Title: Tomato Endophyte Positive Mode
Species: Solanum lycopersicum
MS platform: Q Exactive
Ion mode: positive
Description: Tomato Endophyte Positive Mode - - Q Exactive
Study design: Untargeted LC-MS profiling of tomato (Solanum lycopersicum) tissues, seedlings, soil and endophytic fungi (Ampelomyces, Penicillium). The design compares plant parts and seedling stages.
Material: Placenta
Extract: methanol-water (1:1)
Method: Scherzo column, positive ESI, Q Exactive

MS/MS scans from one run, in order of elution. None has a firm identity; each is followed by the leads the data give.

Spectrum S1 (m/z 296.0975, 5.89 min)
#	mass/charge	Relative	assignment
1	84.045	41	C4H6NO+
2	85.029	18	C4H5O2+
3	98.060	18	C5H8NO+
4	102.055	41	C4H8NO2+
5	103.039	9	C4H7O3+
6	114.055	6	C5H8NO2+
7	126.055	49	C6H8NO2+
8	130.050	38	C5H8NO3+
9	144.066	11	C6H10NO3+
10	148.061	100	C5H10NO4+
11	150.055	9	C8H8NO2+
12	168.066	10	C8H10NO3+
13	172.061	12	C7H10NO4+
14	186.076	14	C8H12NO4+
15	190.071	30	C7H12NO5+
16	196.061	11	C9H10NO4+
17	204.087	6	C8H14NO5+
18	214.071	15	C9H12NO5+
19	224.056	7	C10H10NO5+
20	232.082	16	C9H14NO6+
21	250.092	69	C9H16NO7+
22	296.097	65	C10H18NO9+ precursor
Interpretation: C10H18NO9+; most likely C10H17NO9 as [M+H]+. No structure assigned. Likely class: Carboxylic acids and derivatives.
Candidates for C10H17NO9 [M+H]+, with the chance of each: 17% O=C(O)CCC(NCC(O)C(O)C(O)C(=O)O)C(=O)O (in silico); 83% something else

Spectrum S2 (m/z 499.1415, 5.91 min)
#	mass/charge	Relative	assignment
1	81.034	24	C5H5O+
2	84.045	65	C4H6NO+
3	85.029	10	C4H5O2+
4	96.045	14	C5H6NO+
5	97.029	42	C5H5O2+
6	130.050	73	C5H8NO3+
7	134.060	22	C8H8NO+
8	162.055	27	C9H8NO2+
9	180.066	13	C9H10NO3+
10	206.045	10	C10H8NO4+
11	208.061	100	C10H10NO4+
12	224.056	9	C10H10NO5+
13	225.088	38	C10H13N2O4+
14	252.050	13	C11H10NO6+
15	269.077	8	C11H13N2O6+
16	270.061	25	C11H12NO7+
17	287.088	17	C11H15N2O7+
18	288.072	26	C11H14NO8+
19	305.098	8	C11H17N2O8+
20	323.109	26	C11H19N2O9+
21	463.122	8	C17H23N2O13+
22	499.142	21	C17H27N2O15+ precursor
Interpretation: C17H27N2O15+; most likely C17H26N2O15 as [M+H]+. No structure assigned.

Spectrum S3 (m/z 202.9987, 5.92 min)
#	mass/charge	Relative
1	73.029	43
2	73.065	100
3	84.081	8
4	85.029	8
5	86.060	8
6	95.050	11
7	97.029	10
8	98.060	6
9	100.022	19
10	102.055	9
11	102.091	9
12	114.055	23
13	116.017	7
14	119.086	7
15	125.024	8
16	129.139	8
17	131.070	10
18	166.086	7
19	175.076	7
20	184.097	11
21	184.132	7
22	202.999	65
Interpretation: By mass alone: 125.024 C6H5O3+.

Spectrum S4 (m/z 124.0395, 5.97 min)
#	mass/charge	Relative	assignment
1	79.055	1
2	80.050	7	C5H6N+
3	81.070	2
4	82.065	1
5	96.045	11	C5H6NO+
6	96.081	4
7	112.040	6
8	124.040	100	C6H6NO2+ precursor
Interpretation: C6H6NO2+; most likely C6H5NO2 as [M+H]+. No structure assigned.

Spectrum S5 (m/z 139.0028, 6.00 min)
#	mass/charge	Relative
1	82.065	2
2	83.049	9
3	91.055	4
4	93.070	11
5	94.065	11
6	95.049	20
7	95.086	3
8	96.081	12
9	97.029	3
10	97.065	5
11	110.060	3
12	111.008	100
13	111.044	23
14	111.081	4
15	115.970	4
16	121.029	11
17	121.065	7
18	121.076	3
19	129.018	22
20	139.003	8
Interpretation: The ion is C6H3O4+.

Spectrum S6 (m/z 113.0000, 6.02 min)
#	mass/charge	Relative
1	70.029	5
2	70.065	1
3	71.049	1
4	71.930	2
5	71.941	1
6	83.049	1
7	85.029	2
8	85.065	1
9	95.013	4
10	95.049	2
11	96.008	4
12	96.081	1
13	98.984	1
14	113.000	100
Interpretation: No annotation.

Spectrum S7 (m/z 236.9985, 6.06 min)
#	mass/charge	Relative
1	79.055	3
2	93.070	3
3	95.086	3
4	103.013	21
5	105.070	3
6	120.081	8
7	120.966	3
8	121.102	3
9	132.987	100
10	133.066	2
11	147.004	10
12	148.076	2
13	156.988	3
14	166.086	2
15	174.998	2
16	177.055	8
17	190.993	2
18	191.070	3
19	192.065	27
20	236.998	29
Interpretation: Candidate ion formulas, none certain: C8H10ClO4S+, score 0.27.

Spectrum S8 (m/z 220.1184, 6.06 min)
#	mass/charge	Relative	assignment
1	71.930	10
2	72.938	17
3	84.045	15	C4H6NO+
4	85.065	9	C5H9O+
5	90.055	100	C3H8NO2+
6	90.948	16
7	107.951	9
8	108.958	10
9	116.034	20	C4H6NO3+
10	124.076	18	C7H10NO+
11	125.961	17
12	145.966	13
13	149.961	23
14	150.969	9
15	163.977	14
16	165.993	11
17	167.972	9
18	184.097	21	C9H14NO3+
19	191.972	19
20	192.066	14
21	202.108	33	C9H16NO4+
22	220.118	28	C9H18NO5+ precursor
Interpretation: [M+H]+ of C9H17NO5; best candidate, uncertain: pantothenic acid, CC(C)(CO)C(O)C(=O)NCCC(=O)O.
Candidates for C9H17NO5 [M+H]+, with the chance of each: 56% pantothenic acid, CC(C)(CO)C(O)C(=O)NCCC(=O)O; 44% something else

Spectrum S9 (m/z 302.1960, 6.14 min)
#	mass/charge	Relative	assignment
1	81.070	10	C6H9+
2	84.081	7	C5H10N+
3	95.086	2
4	102.091	100	C5H12NO+
5	123.117	26	C9H15+
6	128.107	5	C7H14NO+
7	302.196	62	C15H28NO5+ precursor
Interpretation: [M+H]+ of C15H27NO5; best candidate, uncertain: CC1(C)CC(OC(=O)CCC(=O)O)CC(C)(C)N1CCO.
Candidates for C15H27NO5 [M+H]+, with the chance of each: 65% CC1(C)CC(OC(=O)CCC(=O)O)CC(C)(C)N1CCO; 5% CC1(C)CC(O)CC(C)(C)N1CCOC(=O)CCC(=O)O; 4% CCON1C(C)(C)CC(OC(=O)CCC(=O)O)CC1(C)C; 3% CC(O)N1C(C)(C)CC(OC(=O)CCC(=O)O)CC1(C)C; 23% something else

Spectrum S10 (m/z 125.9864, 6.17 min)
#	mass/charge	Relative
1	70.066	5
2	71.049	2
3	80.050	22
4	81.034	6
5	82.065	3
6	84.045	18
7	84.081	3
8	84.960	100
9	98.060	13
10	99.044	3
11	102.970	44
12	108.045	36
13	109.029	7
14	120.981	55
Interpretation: Reads as calcium adduct ion (CaC3H4NO2+).

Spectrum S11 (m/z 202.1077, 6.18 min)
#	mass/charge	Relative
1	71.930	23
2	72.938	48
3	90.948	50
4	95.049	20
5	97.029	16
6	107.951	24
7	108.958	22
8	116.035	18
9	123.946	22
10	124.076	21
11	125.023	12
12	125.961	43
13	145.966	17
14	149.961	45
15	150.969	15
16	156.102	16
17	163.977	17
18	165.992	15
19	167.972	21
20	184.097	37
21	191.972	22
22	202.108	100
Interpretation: Best ion formula, uncertain: C9H16NO4+. Much of the strong signal is not assigned to this ion.

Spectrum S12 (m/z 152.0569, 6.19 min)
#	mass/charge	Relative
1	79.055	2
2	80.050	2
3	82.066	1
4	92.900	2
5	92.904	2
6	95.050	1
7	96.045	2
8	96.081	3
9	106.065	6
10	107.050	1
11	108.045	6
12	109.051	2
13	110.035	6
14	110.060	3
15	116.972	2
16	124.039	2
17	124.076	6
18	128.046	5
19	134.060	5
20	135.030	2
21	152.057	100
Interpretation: The ion is C5H6N5O+.

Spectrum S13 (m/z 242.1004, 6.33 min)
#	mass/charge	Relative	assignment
1	78.902	1
2	81.034	2	C5H5O+
3	84.926	1
4	90.948	1
5	112.037	6	C3H7NNaO2+
6	116.071	2	C5H10NO2+
7	137.060	3	C8H9O2+
8	153.053	6	C6H10NaO3+
9	224.091	11
10	233.841	1
11	242.100	100	C9H17NNaO5+ precursor
Interpretation: [M+Na]+ of C9H17NO5, probably pantothenic acid, CC(C)(CO)C(O)C(=O)NCCC(=O)O.
Candidates for C9H17NO5 [M+Na]+, with the chance of each: 81% pantothenic acid, CC(C)(CO)C(O)C(=O)NCCC(=O)O; 19% something else

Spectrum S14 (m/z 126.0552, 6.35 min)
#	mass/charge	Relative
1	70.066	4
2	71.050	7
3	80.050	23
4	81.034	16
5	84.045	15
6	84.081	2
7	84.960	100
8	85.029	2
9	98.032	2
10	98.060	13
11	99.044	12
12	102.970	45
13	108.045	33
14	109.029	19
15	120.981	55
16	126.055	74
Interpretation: C6H8NO2+; most likely C6H7NO2 as [M+H]+. No structure assigned.

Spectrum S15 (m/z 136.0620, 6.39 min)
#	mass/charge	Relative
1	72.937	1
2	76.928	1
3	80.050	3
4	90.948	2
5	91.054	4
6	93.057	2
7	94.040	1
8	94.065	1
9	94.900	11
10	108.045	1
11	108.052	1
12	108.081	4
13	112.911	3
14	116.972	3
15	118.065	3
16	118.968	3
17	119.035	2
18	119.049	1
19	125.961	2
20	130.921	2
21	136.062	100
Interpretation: The ion is C5H6N5+.

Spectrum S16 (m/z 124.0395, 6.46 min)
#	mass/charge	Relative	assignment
1	79.054	1
2	80.050	7	C5H6N+
3	81.070	1
4	82.065	1
5	96.045	11	C5H6NO+
6	96.081	3
7	106.065	1
8	112.040	6
9	124.040	100	C6H6NO2+ precursor
Interpretation: C6H6NO2+; most likely C6H5NO2 as [M+H]+. No structure assigned.

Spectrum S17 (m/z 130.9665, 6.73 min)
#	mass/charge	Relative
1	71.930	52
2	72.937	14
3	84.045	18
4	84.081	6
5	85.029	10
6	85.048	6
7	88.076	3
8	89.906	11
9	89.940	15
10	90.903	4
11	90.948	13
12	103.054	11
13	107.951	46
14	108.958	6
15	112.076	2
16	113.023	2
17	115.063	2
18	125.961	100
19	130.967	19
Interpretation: Likely inorganic or metal-containing ion.

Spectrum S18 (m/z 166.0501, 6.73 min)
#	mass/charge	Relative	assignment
1	80.050	2	C5H6N+
2	95.049	10	C6H7O+
3	107.037	1
4	108.045	4	C6H6NO+
5	110.060	12	C6H8NO+
6	120.081	15
7	121.065	1
8	122.060	5	C7H8NO+
9	123.044	5	C7H7O2+
10	124.039	1	C6H6NO2+
11	124.076	2
12	136.076	3
13	138.055	7	C7H8NO2+
14	138.091	4
15	142.967	2
16	143.927	2
17	148.039	1	C8H6NO2+
18	148.076	3
19	151.027	6	C7H5NO3+•
20	151.038	1
21	161.012	1
22	166.050	100	C8H8NO3+ precursor
Interpretation: C8H8NO3+; most likely C8H7NO3 as [M+H]+. No structure assigned.
Candidates for C8H7NO3 [M+H]+, with the chance of each: 45% Coixol, COc1ccc2nc(O)oc2c1; 11% 5-methoxy-3H-1,3-benzoxazol-2-one, COc1ccc2oc(=O)[nH]c2c1; 44% something else

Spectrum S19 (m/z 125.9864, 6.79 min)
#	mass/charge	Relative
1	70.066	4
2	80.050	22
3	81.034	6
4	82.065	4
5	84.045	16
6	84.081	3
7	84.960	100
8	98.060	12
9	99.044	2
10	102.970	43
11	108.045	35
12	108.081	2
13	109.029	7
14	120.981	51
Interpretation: Reads as calcium adduct ion (CaC3H4NO2+).

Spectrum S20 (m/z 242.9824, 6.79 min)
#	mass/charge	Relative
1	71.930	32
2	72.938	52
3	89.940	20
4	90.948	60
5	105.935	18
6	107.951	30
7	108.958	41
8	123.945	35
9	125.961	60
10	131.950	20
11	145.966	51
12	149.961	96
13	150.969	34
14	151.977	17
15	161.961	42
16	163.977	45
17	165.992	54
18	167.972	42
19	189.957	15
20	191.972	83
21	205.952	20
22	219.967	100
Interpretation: Likely inorganic or metal-containing ion.

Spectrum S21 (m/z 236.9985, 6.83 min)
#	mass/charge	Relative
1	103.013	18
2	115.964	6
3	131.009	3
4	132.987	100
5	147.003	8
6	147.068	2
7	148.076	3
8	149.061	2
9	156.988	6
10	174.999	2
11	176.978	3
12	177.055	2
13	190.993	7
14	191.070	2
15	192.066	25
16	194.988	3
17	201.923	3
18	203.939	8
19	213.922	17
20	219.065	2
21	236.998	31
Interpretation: Candidate ion formulas, none certain: C8H10ClO4S+, score 0.30.

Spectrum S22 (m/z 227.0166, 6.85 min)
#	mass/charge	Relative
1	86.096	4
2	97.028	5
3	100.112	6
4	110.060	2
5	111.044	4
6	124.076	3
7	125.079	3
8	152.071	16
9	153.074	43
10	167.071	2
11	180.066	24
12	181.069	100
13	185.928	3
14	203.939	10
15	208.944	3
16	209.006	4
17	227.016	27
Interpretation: Best ion formula, uncertain: C7H8NaO7+. This ion alone may not settle the call. Much of the strong signal is not assigned to this ion.
